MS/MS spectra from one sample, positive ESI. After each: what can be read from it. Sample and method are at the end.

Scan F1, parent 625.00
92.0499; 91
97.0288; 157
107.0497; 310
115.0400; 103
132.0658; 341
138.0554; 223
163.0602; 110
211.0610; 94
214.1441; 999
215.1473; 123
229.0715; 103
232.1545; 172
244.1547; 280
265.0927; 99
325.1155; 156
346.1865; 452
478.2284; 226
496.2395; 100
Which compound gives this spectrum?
Reads as inorganic or metal-containing ion. This scan alone may not settle the call. Confidence 0.78. Elutes at 0.5 min.

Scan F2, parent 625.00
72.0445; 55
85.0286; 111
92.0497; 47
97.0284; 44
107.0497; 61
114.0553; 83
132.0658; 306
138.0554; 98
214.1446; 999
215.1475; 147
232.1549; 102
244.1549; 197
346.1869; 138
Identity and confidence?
Reads as inorganic or metal-containing ion. This scan alone may not settle the call. Confidence 0.78. Elutes at 0.5 min.

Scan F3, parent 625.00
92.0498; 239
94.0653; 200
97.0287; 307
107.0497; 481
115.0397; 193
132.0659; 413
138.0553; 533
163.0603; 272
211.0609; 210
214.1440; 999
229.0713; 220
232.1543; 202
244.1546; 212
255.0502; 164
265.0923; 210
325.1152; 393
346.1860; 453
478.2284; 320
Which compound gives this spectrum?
Reads as inorganic or metal-containing ion. This scan alone may not settle the call. Confidence 0.78. Elutes at 0.5 min.

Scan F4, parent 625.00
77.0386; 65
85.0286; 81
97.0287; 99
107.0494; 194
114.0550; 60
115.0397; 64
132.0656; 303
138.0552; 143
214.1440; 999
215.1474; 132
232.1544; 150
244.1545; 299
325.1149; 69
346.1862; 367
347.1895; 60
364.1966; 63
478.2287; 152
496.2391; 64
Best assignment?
Reads as inorganic or metal-containing ion. This scan alone may not settle the call. Confidence 0.78. Elutes at 0.5 min.

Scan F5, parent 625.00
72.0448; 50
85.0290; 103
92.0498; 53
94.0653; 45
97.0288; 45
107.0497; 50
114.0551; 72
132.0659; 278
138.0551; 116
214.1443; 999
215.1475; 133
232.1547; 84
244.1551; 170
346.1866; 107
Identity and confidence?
Reads as inorganic or metal-containing ion. This scan alone may not settle the call. Confidence 0.78. Elutes at 0.5 min.

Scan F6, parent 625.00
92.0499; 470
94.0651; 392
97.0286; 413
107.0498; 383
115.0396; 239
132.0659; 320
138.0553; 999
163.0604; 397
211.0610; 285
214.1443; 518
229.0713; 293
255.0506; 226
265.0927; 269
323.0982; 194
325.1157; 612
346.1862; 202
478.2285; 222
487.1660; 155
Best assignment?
Reads as inorganic or metal-containing ion. This scan alone may not settle the call. Confidence 0.78. Elutes at 0.5 min.

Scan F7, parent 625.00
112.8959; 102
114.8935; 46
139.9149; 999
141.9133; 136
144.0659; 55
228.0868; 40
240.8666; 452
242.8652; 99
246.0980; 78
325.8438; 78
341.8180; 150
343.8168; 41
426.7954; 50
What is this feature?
Reads as inorganic or metal-containing ion. Confidence 0.80. Elutes at 0.4 min.

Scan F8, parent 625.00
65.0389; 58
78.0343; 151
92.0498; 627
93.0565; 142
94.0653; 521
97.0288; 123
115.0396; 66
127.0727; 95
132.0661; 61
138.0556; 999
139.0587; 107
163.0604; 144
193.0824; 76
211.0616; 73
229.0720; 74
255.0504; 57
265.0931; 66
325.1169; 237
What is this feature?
Reads as inorganic or metal-containing ion. This scan alone may not settle the call. Confidence 0.78. Elutes at 0.5 min.

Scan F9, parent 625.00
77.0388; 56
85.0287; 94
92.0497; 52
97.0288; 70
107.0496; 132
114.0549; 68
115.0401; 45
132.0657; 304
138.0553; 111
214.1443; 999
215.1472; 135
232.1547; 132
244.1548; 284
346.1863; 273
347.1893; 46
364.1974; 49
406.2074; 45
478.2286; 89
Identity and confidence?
Reads as inorganic or metal-containing ion. This scan alone may not settle the call. Confidence 0.78. Elutes at 0.5 min.

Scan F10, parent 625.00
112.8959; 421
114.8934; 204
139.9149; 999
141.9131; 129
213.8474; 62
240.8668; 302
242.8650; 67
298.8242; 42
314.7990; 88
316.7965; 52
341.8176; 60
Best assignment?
Reads as inorganic or metal-containing ion. Confidence 0.80. Elutes at 0.4 min.

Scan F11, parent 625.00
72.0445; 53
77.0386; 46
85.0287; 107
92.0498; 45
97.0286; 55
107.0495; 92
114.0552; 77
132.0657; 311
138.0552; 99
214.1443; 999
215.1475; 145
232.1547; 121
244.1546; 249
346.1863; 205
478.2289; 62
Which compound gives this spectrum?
Reads as inorganic or metal-containing ion. This scan alone may not settle the call. Confidence 0.78. Elutes at 0.5 min.

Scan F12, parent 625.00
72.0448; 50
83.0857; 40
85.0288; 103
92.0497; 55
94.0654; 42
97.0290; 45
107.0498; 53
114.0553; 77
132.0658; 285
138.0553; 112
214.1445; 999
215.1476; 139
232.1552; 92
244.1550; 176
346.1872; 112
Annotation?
Reads as inorganic or metal-containing ion. This scan alone may not settle the call. Confidence 0.78. Elutes at 0.5 min.

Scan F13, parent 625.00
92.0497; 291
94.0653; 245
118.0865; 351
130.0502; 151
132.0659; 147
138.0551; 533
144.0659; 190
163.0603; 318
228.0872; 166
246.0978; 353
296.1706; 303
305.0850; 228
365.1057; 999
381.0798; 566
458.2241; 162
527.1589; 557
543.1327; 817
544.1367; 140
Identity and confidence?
Reads as inorganic or metal-containing ion. This scan alone may not settle the call. Confidence 0.78. Elutes at 0.4 min.

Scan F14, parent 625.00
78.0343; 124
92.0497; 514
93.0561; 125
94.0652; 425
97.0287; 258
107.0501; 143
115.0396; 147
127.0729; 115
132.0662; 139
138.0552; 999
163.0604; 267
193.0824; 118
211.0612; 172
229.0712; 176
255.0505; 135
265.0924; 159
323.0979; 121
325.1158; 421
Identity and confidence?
Reads as inorganic or metal-containing ion. This scan alone may not settle the call. Confidence 0.78. Elutes at 0.5 min.

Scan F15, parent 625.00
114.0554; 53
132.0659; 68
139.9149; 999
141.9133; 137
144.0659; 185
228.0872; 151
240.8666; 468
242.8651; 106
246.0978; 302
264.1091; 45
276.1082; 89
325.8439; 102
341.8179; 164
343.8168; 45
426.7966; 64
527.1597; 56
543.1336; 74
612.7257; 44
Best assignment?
Reads as inorganic or metal-containing ion. This scan alone may not settle the call. Confidence 0.78. Elutes at 0.4 min.

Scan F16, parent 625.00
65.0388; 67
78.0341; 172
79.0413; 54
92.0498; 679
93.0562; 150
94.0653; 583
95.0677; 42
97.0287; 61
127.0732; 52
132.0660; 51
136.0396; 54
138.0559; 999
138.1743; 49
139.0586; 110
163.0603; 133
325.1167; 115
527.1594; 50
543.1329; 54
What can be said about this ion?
Reads as inorganic or metal-containing ion. This scan alone may not settle the call. Confidence 0.78. Elutes at 0.5 min.

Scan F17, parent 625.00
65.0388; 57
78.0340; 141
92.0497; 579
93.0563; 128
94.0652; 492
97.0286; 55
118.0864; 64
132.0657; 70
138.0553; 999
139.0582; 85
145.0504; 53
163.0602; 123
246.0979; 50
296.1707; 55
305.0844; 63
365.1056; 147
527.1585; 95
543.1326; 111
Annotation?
Reads as inorganic or metal-containing ion. This scan alone may not settle the call. Confidence 0.78. Elutes at 0.5 min.

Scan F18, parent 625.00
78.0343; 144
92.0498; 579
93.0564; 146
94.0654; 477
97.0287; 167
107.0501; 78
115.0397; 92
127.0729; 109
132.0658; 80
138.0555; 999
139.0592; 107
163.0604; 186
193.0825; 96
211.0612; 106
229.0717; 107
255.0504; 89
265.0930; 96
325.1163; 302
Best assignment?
Reads as inorganic or metal-containing ion. This scan alone may not settle the call. Confidence 0.78. Elutes at 0.5 min.

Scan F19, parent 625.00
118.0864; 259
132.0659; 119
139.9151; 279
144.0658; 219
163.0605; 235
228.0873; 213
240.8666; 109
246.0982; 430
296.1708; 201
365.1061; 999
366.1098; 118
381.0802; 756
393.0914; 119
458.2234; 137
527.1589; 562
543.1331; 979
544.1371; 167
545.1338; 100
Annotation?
Reads as inorganic or metal-containing ion. This scan alone may not settle the call. Confidence 0.78. Elutes at 0.4 min.

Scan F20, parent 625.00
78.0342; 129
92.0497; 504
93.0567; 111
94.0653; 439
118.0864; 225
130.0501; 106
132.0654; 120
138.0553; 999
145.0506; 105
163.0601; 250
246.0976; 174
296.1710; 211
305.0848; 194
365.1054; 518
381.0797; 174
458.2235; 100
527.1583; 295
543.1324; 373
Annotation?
Reads as inorganic or metal-containing ion. This scan alone may not settle the call. Confidence 0.78. Elutes at 0.5 min.

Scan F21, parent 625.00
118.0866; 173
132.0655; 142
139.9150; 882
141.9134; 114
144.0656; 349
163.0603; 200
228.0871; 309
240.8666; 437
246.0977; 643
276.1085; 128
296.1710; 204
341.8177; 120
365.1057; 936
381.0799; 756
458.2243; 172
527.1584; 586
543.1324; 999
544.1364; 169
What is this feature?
Reads as inorganic or metal-containing ion. This scan alone may not settle the call. Confidence 0.78. Elutes at 0.4 min.

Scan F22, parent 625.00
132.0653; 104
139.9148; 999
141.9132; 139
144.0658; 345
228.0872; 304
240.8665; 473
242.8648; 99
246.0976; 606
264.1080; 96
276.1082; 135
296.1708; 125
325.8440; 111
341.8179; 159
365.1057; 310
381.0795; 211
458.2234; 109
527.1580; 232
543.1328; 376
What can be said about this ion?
Reads as inorganic or metal-containing ion. This scan alone may not settle the call. Confidence 0.78. Elutes at 0.4 min.

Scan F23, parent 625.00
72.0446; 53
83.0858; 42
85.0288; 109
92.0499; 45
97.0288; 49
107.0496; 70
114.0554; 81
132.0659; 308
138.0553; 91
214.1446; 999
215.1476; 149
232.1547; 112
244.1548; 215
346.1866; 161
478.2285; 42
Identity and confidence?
Reads as inorganic or metal-containing ion. This scan alone may not settle the call. Confidence 0.78. Elutes at 0.5 min.

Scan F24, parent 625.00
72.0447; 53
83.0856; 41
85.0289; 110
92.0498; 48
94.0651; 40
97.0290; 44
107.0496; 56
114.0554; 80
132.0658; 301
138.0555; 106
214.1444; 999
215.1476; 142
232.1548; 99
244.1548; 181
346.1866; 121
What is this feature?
Reads as inorganic or metal-containing ion. This scan alone may not settle the call. Confidence 0.78. Elutes at 0.5 min.

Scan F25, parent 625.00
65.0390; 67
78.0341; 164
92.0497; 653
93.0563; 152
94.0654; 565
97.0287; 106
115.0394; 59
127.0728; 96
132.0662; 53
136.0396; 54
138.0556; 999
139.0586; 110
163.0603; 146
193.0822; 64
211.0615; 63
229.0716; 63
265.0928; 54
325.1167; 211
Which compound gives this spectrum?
Reads as inorganic or metal-containing ion. This scan alone may not settle the call. Confidence 0.78. Elutes at 0.5 min.

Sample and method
Source given for the study: cover crops
Study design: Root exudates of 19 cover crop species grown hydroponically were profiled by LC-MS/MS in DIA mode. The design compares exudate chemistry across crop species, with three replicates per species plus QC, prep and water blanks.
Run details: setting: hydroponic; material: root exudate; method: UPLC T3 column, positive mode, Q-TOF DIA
Dataset: CoverCrop RootExudates LCMS/MS DIA
Tags: cover crops, root exudates
